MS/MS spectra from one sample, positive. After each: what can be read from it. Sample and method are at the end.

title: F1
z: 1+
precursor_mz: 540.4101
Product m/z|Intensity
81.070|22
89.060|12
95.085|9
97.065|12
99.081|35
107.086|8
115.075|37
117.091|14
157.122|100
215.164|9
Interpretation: Tentative composition C27H58NO9+. Estimated probability 0.59. tR 10.1 min.
Fragment ions: 81.070: C6H9+; 89.060: C4H9O2+; 95.085: C7H11+; 97.065: C6H9O+; 99.081: C6H11O+; 107.086: C8H11+; 115.075: C6H11O2+; 117.091: C6H13O2+; 157.122: C9H17O2+; 215.164: C12H23O3+

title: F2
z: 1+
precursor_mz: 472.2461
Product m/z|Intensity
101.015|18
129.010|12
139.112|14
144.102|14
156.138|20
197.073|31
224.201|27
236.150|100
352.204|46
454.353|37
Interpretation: Low-mass fragments fit 156.138 C9H18NO+, 144.102 C7H14NO2+, 139.112 C9H15O+. tR 10.2 min.

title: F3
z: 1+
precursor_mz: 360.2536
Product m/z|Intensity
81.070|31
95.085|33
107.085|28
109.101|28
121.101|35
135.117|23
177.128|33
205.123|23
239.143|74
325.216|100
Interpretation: Tentative composition C22H34NO3+. Estimated probability 0.57. tR 10.3 min.
Fragment ions: 81.070: C6H9+; 95.085: C7H11+; 107.085: C8H11+; 109.101: C8H13+; 135.117: C10H15+; 177.128: C12H17O+; 205.123: C13H17O2+; 325.216: C22H29O2+

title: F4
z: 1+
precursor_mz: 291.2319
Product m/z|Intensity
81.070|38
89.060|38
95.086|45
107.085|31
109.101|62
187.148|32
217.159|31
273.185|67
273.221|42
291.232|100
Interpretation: Likely formula C19H30O2 ([M+H]+, ion C19H31O2+). Estimated probability 1.00. tR 10.6 min.
Fragment ions: 81.070: C6H9+; 95.086: C7H11+; 107.085: C8H11+; 109.101: C8H13+; 187.148: C14H19+; 217.159: C15H21O+; 273.221: C19H29O+; 291.232: C19H31O2+ precursor
Possible structures for C19H30O2 [M+H]+ (probability): 0.12 androst-5-en-3beta,17beta-diol, CC12CCC(O)CC1=CCC1C2CCC2(C)C(O)CCC12; 0.08 C=CC1(C)CCC2C(=CCC3C(C)(O)CCCC23C)C1O; 0.05 C=CC1(C)C=C2CCC3C(C)(O)C(O)CCC3(C)C2CC1; 0.04 C=CC1CCC2=C(CC(O)C3C(C)(C)CCCC23C)C1O; 0.71 none of these

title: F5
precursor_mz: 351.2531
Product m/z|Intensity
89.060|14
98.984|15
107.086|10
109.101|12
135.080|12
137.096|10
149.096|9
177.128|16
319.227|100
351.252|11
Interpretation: Likely formula C21H34O4 ([M+H]+, ion C21H35O4+). Estimated probability 0.71. tR 10.7 min.
Fragment ions: 107.086: C8H11+; 109.101: C8H13+; 135.080: C9H11O+; 137.096: C9H13O+; 149.096: C10H13O+; 177.128: C12H17O+; 319.227: C20H31O3+; 351.252: C21H35O4+ precursor

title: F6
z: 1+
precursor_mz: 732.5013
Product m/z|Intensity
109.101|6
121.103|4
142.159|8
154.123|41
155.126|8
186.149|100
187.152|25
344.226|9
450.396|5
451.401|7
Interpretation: Low-mass fragments fit 154.123 C9H16NO+, 142.159 C9H20N+, 109.101 C8H13+. tR 11.4 min.

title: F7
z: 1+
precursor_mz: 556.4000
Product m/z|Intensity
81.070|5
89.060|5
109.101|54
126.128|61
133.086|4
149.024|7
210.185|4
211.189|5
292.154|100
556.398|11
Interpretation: Formula candidates: C34H54NO5+ 0.85. Under C34H54NO5+: fragments: 292.154 C16H22NO4+, 149.024 C8H5O3+, 109.101 C8H13+, 81.070 C6H9+. tR 11.5 min.

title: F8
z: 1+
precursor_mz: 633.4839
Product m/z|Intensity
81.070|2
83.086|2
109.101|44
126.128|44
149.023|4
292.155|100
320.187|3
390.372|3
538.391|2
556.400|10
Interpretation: Formula candidates: C37H65N2O6+ 0.83. Under C37H65N2O6+: fragment formulas: 556.400 C34H54NO5+, 292.155 C16H22NO4+, 149.023 C8H5O3+, 126.128 C8H16N+, 109.101 C8H13+. tR 11.9 min.

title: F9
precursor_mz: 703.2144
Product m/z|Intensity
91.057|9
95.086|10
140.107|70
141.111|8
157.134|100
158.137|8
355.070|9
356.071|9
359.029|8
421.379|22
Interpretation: Likely siloxane background ion. A better scan would help confirm this. Estimated probability 0.93. tR 12.1 min.

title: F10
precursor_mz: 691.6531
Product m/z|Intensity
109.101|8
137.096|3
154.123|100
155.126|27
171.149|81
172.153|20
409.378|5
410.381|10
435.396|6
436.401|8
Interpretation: Low-mass fragments fit 171.149 C9H19N2O+, 154.123 C9H16NO+, 109.101 C8H13+. Formula candidates: C44H87N2OS+ 0.43. tR 12.5 min.

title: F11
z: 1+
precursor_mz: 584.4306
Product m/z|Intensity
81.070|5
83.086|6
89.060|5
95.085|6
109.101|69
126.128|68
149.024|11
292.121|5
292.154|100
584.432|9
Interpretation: Tentative composition C36H58NO5+. Estimated probability 0.83. tR 12.6 min.
Fragment ions: 81.070: C6H9+; 83.086: C6H11+; 95.085: C7H11+; 109.101: C8H13+; 126.128: C8H16N+; 149.024: C8H5O3+; 292.154: C16H22NO4+; 584.432: C36H58NO5+ precursor

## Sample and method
Source given for the study: environmental samples
MS platform: Q Exactive
Study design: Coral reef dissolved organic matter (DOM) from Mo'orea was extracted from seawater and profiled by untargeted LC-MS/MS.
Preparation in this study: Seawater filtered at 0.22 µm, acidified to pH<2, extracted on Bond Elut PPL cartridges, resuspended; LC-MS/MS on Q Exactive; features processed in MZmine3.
Method: Q Exactive LC-MS/MS, PPL extract
Material: seawater DOM (PPL extract)
Setting: coral reef, Mo'orea
Project: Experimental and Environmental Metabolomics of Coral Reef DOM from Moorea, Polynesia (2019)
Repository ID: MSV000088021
